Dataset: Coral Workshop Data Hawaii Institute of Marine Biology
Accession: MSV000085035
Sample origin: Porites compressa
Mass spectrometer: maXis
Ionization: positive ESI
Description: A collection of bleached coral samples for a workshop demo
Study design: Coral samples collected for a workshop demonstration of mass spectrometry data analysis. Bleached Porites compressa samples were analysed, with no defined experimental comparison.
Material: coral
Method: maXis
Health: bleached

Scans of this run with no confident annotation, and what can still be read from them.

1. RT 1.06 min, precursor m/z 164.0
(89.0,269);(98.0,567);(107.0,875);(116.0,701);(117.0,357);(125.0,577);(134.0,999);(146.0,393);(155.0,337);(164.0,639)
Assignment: Likely inorganic or metal-containing ion. Estimated probability 0.80.

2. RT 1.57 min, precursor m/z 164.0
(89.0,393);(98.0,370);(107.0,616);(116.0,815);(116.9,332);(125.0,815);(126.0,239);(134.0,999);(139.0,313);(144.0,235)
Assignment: Likely inorganic or metal-containing ion. Estimated probability 0.80.

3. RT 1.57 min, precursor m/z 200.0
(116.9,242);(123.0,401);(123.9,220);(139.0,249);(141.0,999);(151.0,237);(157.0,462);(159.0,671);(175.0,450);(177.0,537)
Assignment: Likely inorganic or metal-containing ion. Estimated probability 0.65.

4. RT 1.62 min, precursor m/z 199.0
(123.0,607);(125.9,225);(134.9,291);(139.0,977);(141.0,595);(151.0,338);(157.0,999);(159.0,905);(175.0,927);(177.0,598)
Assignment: Likely inorganic or metal-containing ion. Estimated probability 0.65.

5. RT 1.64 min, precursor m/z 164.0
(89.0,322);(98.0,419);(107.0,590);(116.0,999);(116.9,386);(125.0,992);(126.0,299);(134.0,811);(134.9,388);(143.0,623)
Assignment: Likely inorganic or metal-containing ion. Estimated probability 0.80.

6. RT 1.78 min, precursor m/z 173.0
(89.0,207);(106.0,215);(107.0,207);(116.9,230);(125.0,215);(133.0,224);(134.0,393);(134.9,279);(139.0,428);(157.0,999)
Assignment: Likely inorganic or metal-containing ion. Estimated probability 0.65.

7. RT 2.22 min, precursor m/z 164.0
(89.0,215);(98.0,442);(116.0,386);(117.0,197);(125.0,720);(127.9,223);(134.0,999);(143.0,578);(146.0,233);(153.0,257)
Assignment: Likely inorganic or metal-containing ion. Estimated probability 0.80.

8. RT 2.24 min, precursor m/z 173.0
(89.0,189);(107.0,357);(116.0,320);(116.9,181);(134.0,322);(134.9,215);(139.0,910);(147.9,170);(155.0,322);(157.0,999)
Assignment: Likely inorganic or metal-containing ion. Estimated probability 0.65.

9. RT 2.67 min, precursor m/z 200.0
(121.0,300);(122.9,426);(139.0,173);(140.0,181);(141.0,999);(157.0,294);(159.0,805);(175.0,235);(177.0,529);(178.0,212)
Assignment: Likely inorganic or metal-containing ion. Estimated probability 0.65.

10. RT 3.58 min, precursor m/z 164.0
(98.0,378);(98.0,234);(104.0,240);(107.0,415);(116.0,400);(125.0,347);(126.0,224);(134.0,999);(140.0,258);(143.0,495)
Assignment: Likely inorganic or metal-containing ion. Estimated probability 0.65.

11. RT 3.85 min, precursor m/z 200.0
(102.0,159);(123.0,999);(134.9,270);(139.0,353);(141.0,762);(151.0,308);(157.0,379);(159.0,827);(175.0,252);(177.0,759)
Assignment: Likely inorganic or metal-containing ion. Estimated probability 0.80.

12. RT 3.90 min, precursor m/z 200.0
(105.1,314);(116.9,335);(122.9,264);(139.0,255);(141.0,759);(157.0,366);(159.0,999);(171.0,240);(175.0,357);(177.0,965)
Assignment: Likely inorganic or metal-containing ion. Estimated probability 0.65.

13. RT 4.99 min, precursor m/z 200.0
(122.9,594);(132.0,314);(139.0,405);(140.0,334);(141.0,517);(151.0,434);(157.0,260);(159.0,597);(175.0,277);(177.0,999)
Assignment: Likely inorganic or metal-containing ion. Estimated probability 0.65.

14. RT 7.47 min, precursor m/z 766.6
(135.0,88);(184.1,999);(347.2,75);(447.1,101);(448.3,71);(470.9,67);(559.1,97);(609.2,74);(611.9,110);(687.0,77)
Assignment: Tentative composition C43H81N3O6P+. This scan alone may not settle the call. Estimated probability 0.73.

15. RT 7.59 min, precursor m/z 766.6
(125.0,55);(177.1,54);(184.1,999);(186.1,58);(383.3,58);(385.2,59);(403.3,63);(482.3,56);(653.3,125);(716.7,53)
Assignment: Likely formula C43H77N2O6P ([M+NH4]+, ion C43H81N3O6P+). Estimated probability 0.75.

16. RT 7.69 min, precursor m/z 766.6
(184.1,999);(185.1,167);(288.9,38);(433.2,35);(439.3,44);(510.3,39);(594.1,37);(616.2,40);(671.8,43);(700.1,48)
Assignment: Tentative composition C43H81N3O6P+. This scan alone may not settle the call. Estimated probability 0.72.

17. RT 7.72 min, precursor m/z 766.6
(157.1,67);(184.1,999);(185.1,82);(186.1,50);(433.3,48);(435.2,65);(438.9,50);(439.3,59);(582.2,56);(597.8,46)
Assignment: Tentative composition C43H81N3O6P+. This scan alone may not settle the call. Estimated probability 0.71.

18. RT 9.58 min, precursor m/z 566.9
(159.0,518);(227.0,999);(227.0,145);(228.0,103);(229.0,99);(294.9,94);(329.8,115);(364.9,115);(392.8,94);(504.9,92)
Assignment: Likely inorganic or metal-containing ion. Estimated probability 0.65.

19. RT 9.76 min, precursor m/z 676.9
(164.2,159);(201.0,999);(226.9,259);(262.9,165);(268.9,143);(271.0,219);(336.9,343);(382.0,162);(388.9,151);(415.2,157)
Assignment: Likely inorganic or metal-containing ion. Estimated probability 0.65.

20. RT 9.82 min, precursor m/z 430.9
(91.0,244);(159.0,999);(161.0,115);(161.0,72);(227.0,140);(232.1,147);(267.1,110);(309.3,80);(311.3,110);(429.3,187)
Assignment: Likely inorganic or metal-containing ion. This scan alone may not settle the call. Estimated probability 0.78.

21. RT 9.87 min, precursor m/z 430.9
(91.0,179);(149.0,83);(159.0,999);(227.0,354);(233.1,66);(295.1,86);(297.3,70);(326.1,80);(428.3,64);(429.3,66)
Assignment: Likely inorganic or metal-containing ion. Estimated probability 0.80.

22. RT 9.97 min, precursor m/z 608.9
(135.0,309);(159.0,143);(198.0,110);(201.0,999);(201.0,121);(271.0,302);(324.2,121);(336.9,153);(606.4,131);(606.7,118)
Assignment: Likely inorganic or metal-containing ion. Estimated probability 0.65.

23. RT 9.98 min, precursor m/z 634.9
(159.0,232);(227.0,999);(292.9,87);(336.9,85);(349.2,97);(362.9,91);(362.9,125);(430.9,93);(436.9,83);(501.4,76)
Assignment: Likely inorganic or metal-containing ion. Estimated probability 0.65.

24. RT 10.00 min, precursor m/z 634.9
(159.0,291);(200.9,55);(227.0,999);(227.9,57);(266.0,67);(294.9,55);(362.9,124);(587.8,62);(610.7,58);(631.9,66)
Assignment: Likely inorganic or metal-containing ion. Estimated probability 0.65.

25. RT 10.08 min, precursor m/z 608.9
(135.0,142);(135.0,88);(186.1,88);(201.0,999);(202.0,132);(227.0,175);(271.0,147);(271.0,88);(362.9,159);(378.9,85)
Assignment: Likely inorganic or metal-containing ion. Estimated probability 0.65.

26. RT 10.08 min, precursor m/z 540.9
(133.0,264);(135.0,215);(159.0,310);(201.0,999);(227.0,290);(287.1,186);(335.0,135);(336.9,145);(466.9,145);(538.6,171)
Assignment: Likely inorganic or metal-containing ion. Estimated probability 0.65.

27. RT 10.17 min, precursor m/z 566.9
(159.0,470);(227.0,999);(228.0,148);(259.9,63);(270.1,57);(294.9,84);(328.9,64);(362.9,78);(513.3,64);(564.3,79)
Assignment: Likely inorganic or metal-containing ion. Estimated probability 0.65.

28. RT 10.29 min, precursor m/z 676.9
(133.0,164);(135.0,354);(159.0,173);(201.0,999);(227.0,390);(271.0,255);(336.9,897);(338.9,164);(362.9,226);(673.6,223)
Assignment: Likely inorganic or metal-containing ion. Estimated probability 0.65.

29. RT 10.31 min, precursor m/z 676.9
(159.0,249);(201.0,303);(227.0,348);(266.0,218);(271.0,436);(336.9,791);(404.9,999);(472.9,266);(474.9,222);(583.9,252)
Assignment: Likely inorganic or metal-containing ion. Estimated probability 0.65.

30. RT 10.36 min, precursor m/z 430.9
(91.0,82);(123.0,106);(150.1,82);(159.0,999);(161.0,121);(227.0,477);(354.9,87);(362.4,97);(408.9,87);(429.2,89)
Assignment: Likely inorganic or metal-containing ion. Estimated probability 0.80.
